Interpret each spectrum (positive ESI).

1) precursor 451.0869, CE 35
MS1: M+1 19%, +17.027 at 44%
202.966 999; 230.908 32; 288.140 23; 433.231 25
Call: Likely inorganic or metal-containing ion. Retention time: 47.6 min.

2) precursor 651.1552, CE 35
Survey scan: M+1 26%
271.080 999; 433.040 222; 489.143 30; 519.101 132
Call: Best ion formula, uncertain: C29H31O17+. A better scan would help confirm this. Retention time: 47.7 min.

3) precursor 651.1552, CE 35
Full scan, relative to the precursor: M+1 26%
271.076 999 = C19H11O2+; 272.104 817 = C16H16O4+•; 433.034 147; 434.179 260; 489.173 23; 490.091 40; 519.107 132; 520.121 233 = C24H24O13+•; 566.150 34
Call: Best ion formula, uncertain: C29H31O17+. A better scan would help confirm this. Retention time: 47.7 min.
Structure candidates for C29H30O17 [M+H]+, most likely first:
- Malonylapiin, O=C(O)CC(=O)OCC1OC(Oc2cc(O)c3c(=O)cc(-c4ccc(O)cc4)oc3c2)C(OC2OCC(O)(CO)C2O)C(O)C1O (0.17)
- other (0.83)

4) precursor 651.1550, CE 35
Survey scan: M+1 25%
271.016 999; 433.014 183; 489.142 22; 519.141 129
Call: Best ion formula, uncertain: C29H31O17+. A better scan would help confirm this. Retention time: 47.7 min.

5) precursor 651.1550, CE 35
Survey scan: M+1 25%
271.060 999 = C15H11O5+; 272.125 721 = C13H20O6+•; 433.002 143; 434.040 223; 476.161 20; 490.170 33; 519.080 158; 520.196 292; 566.154 36
Call: Best ion formula, uncertain: C29H31O17+. A better scan would help confirm this. Retention time: 47.7 min.
Structure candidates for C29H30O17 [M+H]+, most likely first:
- Malonylapiin, O=C(O)CC(=O)OCC1OC(Oc2cc(O)c3c(=O)cc(-c4ccc(O)cc4)oc3c2)C(OC2OCC(O)(CO)C2O)C(O)C1O (0.17)
- other (0.83)

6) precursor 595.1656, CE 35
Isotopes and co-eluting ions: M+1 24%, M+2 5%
286.107 24; 301.048 999; 433.271 38; 463.066 390 = C24H15O10+
Call: Best ion formula, uncertain: C27H31O15+. Retention time: 47.7 min.
Structure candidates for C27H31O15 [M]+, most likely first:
- Cyanidin-3-O-rutinoside, CC1OC(OCC2OC(Oc3cc4c(O)cc(O)cc4[o+]c3-c3ccc(O)c(O)c3)C(O)C(O)C2O)C(O)C(O)C1O (0.29)
- other (0.71)

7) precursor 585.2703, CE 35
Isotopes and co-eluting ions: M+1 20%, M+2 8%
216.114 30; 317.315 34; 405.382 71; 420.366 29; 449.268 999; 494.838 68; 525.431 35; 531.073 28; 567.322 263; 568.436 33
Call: Best ion formula, uncertain: C33H37N4O6+. Retention time: 48.0 min.

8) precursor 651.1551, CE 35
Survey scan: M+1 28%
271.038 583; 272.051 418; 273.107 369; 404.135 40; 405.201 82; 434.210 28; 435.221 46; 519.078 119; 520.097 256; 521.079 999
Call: Ion formula C29H31O17+; adduct and structure open. A better scan would help confirm this. Retention time: 48.0 min.

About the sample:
Listed for the study as a whole: Petroselinum crispum, blank sample
MS platform: LTQ-FT (Thermo Fisher Scientific)
Sample: tissue: shoot; organism: Petroselinum crispum; cultivar: Paramount; treatment: greenhouse grown, 34S labeled
Project: LC-MS analysis of parsley
